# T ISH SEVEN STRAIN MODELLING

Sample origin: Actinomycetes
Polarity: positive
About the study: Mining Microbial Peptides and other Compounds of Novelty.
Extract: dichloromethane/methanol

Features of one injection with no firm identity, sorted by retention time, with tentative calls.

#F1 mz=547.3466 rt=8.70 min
S > 50 % | 319.2340 [C14H31N4O4+] 429.2344 [C19H33N4O7+]
M 15–50 % | 201.1236 [C9H17N2O3+] 229.1184 347.2292 [C15H31N4O5+] 411.2243 530.3191 [C24H44N5O8+ (loss of NH3)]
W ≤ 15 % | 311.1245 401.2403 529.3365 [C24H45N6O7+ (loss of H2O)]
Annotation: Likely formula C24H46N6O8 ([M+H]+, ion C24H47N6O8+). Likely class: Fatty Acyls.
Chance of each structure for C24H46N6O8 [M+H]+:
- NCCCCCN(O)C(=O)CCC(=O)NCCCCCN(O)C(=O)CCC(=O)NCCCCCN(O)C=O, p=20%
- CC(=O)N(O)CCCCN=C(O)CCC(=O)N(O)CCCCCN=C(O)CCC(=O)N(O)CCCCCN, p=12%
- NCCCCCN(O)C(=O)CCC(=O)NCCCCCN(O)C(=O)CCC(=O)NCCCCCC[N+](=O)[O-] (in silico), p=4%
- not listed, p=64%

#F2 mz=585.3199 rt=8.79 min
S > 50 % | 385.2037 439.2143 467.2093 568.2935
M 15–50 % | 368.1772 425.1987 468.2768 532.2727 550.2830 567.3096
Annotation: Ranked ion formulas (unconfirmed): C25H49N2O13+, score 0.43; C38H41N4O2+, score 0.24; C29H49N2O8S+, score 0.15. Neutral losses: NH3 to 568.2935, H2O to 567.3096, H2O + NH3 to 550.2830.

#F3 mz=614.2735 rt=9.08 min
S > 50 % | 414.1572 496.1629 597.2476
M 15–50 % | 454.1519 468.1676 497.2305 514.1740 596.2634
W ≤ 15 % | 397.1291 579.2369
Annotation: Ranked ion formulas (unconfirmed): C36H40NO8+, score 0.65; C31H40N3O10+, score 0.15. Under C36H40NO8+: fragment formulas: 597.2476 C36H37O8+, 596.2634 C36H38NO7+, 579.2369 C36H35O7+, 497.2305 C32H33O5+, 468.1676 C25H26NO8+, 454.1519 C24H24NO8+, 414.1572 C22H24NO7+, 397.1291 C22H21O7+. Neutral losses: NH3 to 597.2476, H2O to 596.2634, H2O + NH3 to 579.2369.

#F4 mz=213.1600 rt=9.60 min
S > 50 % | 181.1336
M 15–50 % | 195.1491 [C11H19N2O+ (loss of H2O)]
W ≤ 15 % | 137.1073 [C8H13N2+ (loss of C3H8O2)] 151.1230 [C9H15N2+ (loss of C2H6O2)]
Annotation: Likely formula C11H20N2O2 ([M+H]+, ion C11H21N2O2+).

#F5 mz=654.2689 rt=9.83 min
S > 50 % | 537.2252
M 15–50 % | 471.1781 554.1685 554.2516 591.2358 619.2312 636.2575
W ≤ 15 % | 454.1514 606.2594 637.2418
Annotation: Ranked ion formulas (unconfirmed): C38H40NO9+, score 0.59; C26H44N3O16+, score 0.31. Under C38H40NO9+: assigned ions: 637.2418 C38H37O9+, 636.2575 C38H38NO8+, 619.2312 C38H35O8+, 591.2358 C37H35O7+, 554.2516 C34H36NO6+, 537.2252 C34H33O6+, 471.1781 C29H27O6+, 454.1514 C24H24NO8+. Neutral losses: NH3 to 637.2418, H2O to 636.2575, H2O + NH3 to 619.2312.

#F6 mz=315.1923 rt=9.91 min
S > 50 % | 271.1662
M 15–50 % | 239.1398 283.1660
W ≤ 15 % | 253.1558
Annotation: Ranked ion formulas (unconfirmed): C15H27N2O5+, score 0.78. The first would be C15H26N2O5 as [M+H]+. Under C15H27N2O5+: fragment formulas: 283.1660 C14H23N2O4+, 271.1662 C13H23N2O4+, 253.1558 C13H21N2O3+, 239.1398 C12H19N2O3+. Neutral losses: CH4O to 283.1660.

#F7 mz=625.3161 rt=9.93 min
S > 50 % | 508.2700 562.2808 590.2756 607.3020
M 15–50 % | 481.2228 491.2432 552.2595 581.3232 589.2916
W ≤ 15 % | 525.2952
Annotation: Ranked ion formulas (unconfirmed): C34H45N2O9+, score 0.14. Neutral losses: H2O to 607.3020, H2O + NH3 to 590.2756, 2 H2O to 589.2916, CO2 to 581.3232.

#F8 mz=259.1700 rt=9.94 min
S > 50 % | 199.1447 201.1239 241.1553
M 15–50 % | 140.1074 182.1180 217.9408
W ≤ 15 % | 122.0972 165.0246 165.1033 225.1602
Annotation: Fragments with one fitting formula: 122.0972 C8H12N+.

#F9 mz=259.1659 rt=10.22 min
S > 50 % | 199.1444 [C10H19N2O2+ (loss of C2H4O2)] 241.1551 [C12H21N2O3+ (loss of H2O)]
M 15–50 % | 140.1072 182.1180 217.9405
W ≤ 15 % | 165.0237 214.0536 217.1547 [C10H21N2O3+ (loss of C2H2O)] 225.1617 241.0974
Annotation: Likely formula C12H22N2O4 ([M+H]+, ion C12H23N2O4+).

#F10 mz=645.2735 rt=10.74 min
S > 50 % | 599.2675 [C34H39N4O4S+ (loss of CH2O2)] 627.2625 [C35H39N4O5S+ (loss of H2O)]
M 15–50 % | 609.2507 [C35H37N4O4S+ (loss of 2 H2O)]
W ≤ 15 % | 427.1398 444.1686 445.1565 574.2355 [C32H36N3O5S+ (loss of C3H5NO)] 581.2623 582.2366 [C34H36N3O4S+ (loss of CH5NO2)] 617.2733 [C34H41N4O5S+ (loss of CO)]
Annotation: Tentative composition C35H41N4O6S+.

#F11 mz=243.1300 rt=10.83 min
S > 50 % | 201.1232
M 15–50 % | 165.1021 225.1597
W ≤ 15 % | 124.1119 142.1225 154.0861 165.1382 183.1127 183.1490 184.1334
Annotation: Unassigned.

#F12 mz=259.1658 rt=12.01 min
S > 50 % | 241.1544 [C12H21N2O3+ (loss of H2O)]
M 15–50 % | 140.1068 182.1169 199.1438 [C10H19N2O2+ (loss of C2H4O2)] 217.9400
W ≤ 15 % | 130.0860 [C6H12NO2+] 165.0231 181.1337 225.1603 235.9511
Annotation: Likely formula C12H22N2O4 ([M+H]+, ion C12H23N2O4+).

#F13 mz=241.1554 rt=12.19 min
S > 50 % | 199.1448 [C10H19N2O2+ (loss of C2H2O)]
M 15–50 % | 112.0759 [C6H10NO+] 122.0967 [C8H12N+] 140.1074 181.1342 182.1181
W ≤ 15 % | 123.0807 [C8H11O+] 130.0866 [C6H12NO2+] 164.1075 [C10H14NO+ (loss of C2H7NO2)] 223.1449 [C12H19N2O2+ (loss of H2O)]
Annotation: Likely formula C12H20N2O3 ([M+H]+, ion C12H21N2O3+).

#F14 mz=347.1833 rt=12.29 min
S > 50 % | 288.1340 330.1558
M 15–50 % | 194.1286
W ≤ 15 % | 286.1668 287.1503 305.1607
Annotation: Ranked ion formulas (unconfirmed): C19H24N4NaO+, score 0.23. Neutral losses: NH3 to 330.1558.

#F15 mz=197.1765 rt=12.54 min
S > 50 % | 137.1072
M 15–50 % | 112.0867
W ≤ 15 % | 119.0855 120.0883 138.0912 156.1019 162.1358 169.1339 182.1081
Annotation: Ranked ion formulas (unconfirmed): C10H21N4+, score 0.08. Fragments with one fitting formula: 137.1072 C8H13N2+.

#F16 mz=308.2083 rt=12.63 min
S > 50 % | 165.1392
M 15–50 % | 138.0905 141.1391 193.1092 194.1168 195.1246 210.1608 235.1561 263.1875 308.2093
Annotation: Ranked ion formulas (unconfirmed): C15H26N5O2+, score 0.77. The first would be C15H25N5O2 as [M+H]+. Under C15H26N5O2+: peaks explained: 263.1875 C14H23N4O+, 195.1246 C9H15N4O+, 194.1168 C11H16NO2+, 165.1392 C10H17N2+, 141.1391 C8H17N2+, 138.0905 C8H12NO+. Neutral losses: CH3NO to 263.1875.

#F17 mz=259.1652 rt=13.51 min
S > 50 % | 241.1555 [C12H21N2O3+ (loss of H2O)]
M 15–50 % | 140.1076 182.1183 199.1447 [C10H19N2O2+ (loss of C2H4O2)] 217.9405
W ≤ 15 % | 130.0861 [C6H12NO2+] 165.0240 225.1599 235.9518 241.1992
Annotation: Likely formula C12H22N2O4 ([M+H]+, ion C12H23N2O4+).

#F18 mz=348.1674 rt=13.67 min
S > 50 % | 287.1519 [C15H19N4O2+ (loss of CH3NO2)] 288.1357 [C15H18N3O3+ (loss of CH4N2O)] 289.1196 [C15H17N2O4+ (loss of CH5N3)] 331.1417 [C16H19N4O4+ (loss of NH3)]
W ≤ 15 % | 193.1344 194.1297 303.1466 [C15H19N4O3+ (loss of CH3NO)] 306.1465 [C15H20N3O4+ (loss of CH2N2)]
Annotation: Likely formula C16H21N5O4 ([M+H]+, ion C16H22N5O4+).

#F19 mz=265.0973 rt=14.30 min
S > 50 % | 206.0842 247.0870 [C16H11N2O+ (loss of H2O)] 265.0977 [precursor]
M 15–50 % | 207.0920 [C14H11N2+ (loss of C2H2O2)]
W ≤ 15 % | 219.0921 [C15H11N2+ (loss of CH2O2)] 235.0871 [C15H11N2O+ (loss of CH2O)] 237.1029 242.1116
Annotation: Likely Perlolyrine, OCc1ccc(-c2nccc3c2[nH]c2ccccc23)o1 (C16H12N2O2, [M+H]+).
Chance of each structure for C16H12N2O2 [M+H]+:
- Perlolyrine, OCc1ccc(-c2nccc3c2[nH]c2ccccc23)o1, p=72%
- not listed, p=28%

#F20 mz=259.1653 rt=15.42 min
S > 50 % | 241.1546 [C12H21N2O3+ (loss of H2O)]
M 15–50 % | 140.1071 182.1177 199.1442 [C10H19N2O2+ (loss of C2H4O2)] 217.9400
W ≤ 15 % | 130.0867 [C6H12NO2+] 165.0225 225.1607 235.9506 241.1979
Annotation: Likely formula C12H22N2O4 ([M+H]+, ion C12H23N2O4+).

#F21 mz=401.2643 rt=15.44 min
S > 50 % | 225.1597 [C12H21N2O2+] 243.1702 [C12H23N2O3+]
M 15–50 % | 139.0992 166.1227 [C10H16NO+] 183.1491 [C10H19N2O+] 184.1331 [C10H18NO2+] 241.1548 [C12H21N2O3+]
W ≤ 15 % | 138.0914 [C8H12NO+] 198.1362 259.1647 [C12H23N2O4+]
Annotation: Likely formula C20H36N2O6 ([M+H]+, ion C20H37N2O6+).

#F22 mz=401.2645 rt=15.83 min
S > 50 % | 183.1490 [C10H19N2O+] 225.1596 [C12H21N2O2+] 241.1545 [C12H21N2O3+] 243.1701 [C12H23N2O3+]
M 15–50 % | 138.0912 [C8H12NO+] 139.0991 166.1226 [C10H16NO+] 184.1329 [C10H18NO2+] 198.1359 259.1649 [C12H23N2O4+]
Annotation: Likely formula C20H36N2O6 ([M+H]+, ion C20H37N2O6+).

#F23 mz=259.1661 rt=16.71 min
S > 50 % | 241.1546 [C12H21N2O3+ (loss of H2O)]
M 15–50 % | 140.1070 182.1174 199.1441 [C10H19N2O2+ (loss of C2H4O2)] 217.9398
W ≤ 15 % | 130.0860 [C6H12NO2+] 165.0231 225.1600 235.9506 241.1982
Annotation: Likely formula C12H22N2O4 ([M+H]+, ion C12H23N2O4+).

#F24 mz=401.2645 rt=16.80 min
S > 50 % | 225.1594 [C12H21N2O2+] 241.1546 [C12H21N2O3+] 243.1700 [C12H23N2O3+]
M 15–50 % | 138.0910 [C8H12NO+] 139.0989 166.1224 [C10H16NO+] 183.1489 [C10H19N2O+] 184.1329 [C10H18NO2+] 198.1363 259.1651 [C12H23N2O4+]
Annotation: Likely formula C20H36N2O6 ([M+H]+, ion C20H37N2O6+).

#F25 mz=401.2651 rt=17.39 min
S > 50 % | 225.1598 [C12H21N2O2+] 243.1705 [C12H23N2O3+]
M 15–50 % | 138.0915 [C8H12NO+] 139.0994 166.1230 [C10H16NO+] 183.1494 [C10H19N2O+] 184.1329 [C10H18NO2+] 241.1549 [C12H21N2O3+] 259.1656 [C12H23N2O4+]
W ≤ 15 % | 198.1363
Annotation: Likely formula C20H36N2O6 ([M+H]+, ion C20H37N2O6+).

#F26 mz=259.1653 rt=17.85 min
S > 50 % | 241.1550 [C12H21N2O3+ (loss of H2O)]
M 15–50 % | 140.1071 182.1177 199.1441 [C10H19N2O2+ (loss of C2H4O2)] 217.9401
W ≤ 15 % | 164.1069 [C10H14NO+ (loss of C2H9NO3)] 165.0235 225.1594 235.9508 241.1992
Annotation: Likely formula C12H22N2O4 ([M+H]+, ion C12H23N2O4+).

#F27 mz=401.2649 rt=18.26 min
S > 50 % | 241.1551 [C12H21N2O3+] 243.1707 [C12H23N2O3+]
M 15–50 % | 138.0917 [C8H12NO+] 139.0995 166.1230 [C10H16NO+] 183.1496 [C10H19N2O+] 184.1335 [C10H18NO2+] 198.1368 225.1602 [C12H21N2O2+] 259.1656 [C12H23N2O4+]
Annotation: Likely formula C20H36N2O6 ([M+H]+, ion C20H37N2O6+).

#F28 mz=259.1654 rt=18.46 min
S > 50 % | 241.1546 [C12H21N2O3+ (loss of H2O)]
M 15–50 % | 140.1069 182.1174 199.1439 [C10H19N2O2+ (loss of C2H4O2)] 217.9399
W ≤ 15 % | 130.0861 [C6H12NO2+] 165.0237 225.1593 235.9508 241.1985
Annotation: Likely formula C12H22N2O4 ([M+H]+, ion C12H23N2O4+).

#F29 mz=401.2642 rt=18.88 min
S > 50 % | 225.1596 [C12H21N2O2+] 241.1543 [C12H21N2O3+] 243.1698 [C12H23N2O3+]
M 15–50 % | 139.0988 166.1222 [C10H16NO+] 183.1489 [C10H19N2O+] 184.1331 [C10H18NO2+] 197.1281 [C10H17N2O2+] 198.1360 259.1652 [C12H23N2O4+]
Annotation: Likely formula C20H36N2O6 ([M+H]+, ion C20H37N2O6+).

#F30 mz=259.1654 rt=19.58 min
S > 50 % | 241.1552 [C12H21N2O3+ (loss of H2O)]
M 15–50 % | 140.1074 182.1181 199.1446 [C10H19N2O2+ (loss of C2H4O2)] 217.9406 235.9516
W ≤ 15 % | 130.0865 [C6H12NO2+] 177.0856 [C6H13N2O4+ (loss of C6H10)] 225.1601 241.1983
Annotation: Likely formula C12H22N2O4 ([M+H]+, ion C12H23N2O4+).

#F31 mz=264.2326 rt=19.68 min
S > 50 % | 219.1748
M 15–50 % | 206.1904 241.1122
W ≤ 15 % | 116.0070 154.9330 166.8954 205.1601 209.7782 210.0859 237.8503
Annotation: Neutral losses: C2H7N to 219.1748, C3H9N to 205.1601.

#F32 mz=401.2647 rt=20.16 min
S > 50 % | 225.1598 [C12H21N2O2+] 241.1549 [C12H21N2O3+] 243.1705 [C12H23N2O3+]
M 15–50 % | 139.0994 166.1227 [C10H16NO+] 183.1494 [C10H19N2O+] 184.1331 [C10H18NO2+] 198.1363 259.1653 [C12H23N2O4+]
W ≤ 15 % | 138.0919 [C8H12NO+]
Annotation: Likely formula C20H36N2O6 ([M+H]+, ion C20H37N2O6+).

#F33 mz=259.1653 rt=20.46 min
S > 50 % | 241.1550 [C12H21N2O3+ (loss of H2O)]
M 15–50 % | 140.1072 182.1177 199.1444 [C10H19N2O2+ (loss of C2H4O2)] 217.9403
W ≤ 15 % | 130.0864 [C6H12NO2+] 177.0853 [C6H13N2O4+ (loss of C6H10)] 225.1598 235.9510 241.1984
Annotation: Likely formula C12H22N2O4 ([M+H]+, ion C12H23N2O4+).

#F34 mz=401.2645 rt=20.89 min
S > 50 % | 225.1599 [C12H21N2O2+] 243.1704 [C12H23N2O3+]
M 15–50 % | 138.0916 [C8H12NO+] 139.0993 166.1230 [C10H16NO+] 183.1493 [C10H19N2O+] 184.1337 [C10H18NO2+] 198.1364 241.1548 [C12H21N2O3+] 259.1653 [C12H23N2O4+]
Annotation: Likely formula C20H36N2O6 ([M+H]+, ion C20H37N2O6+).
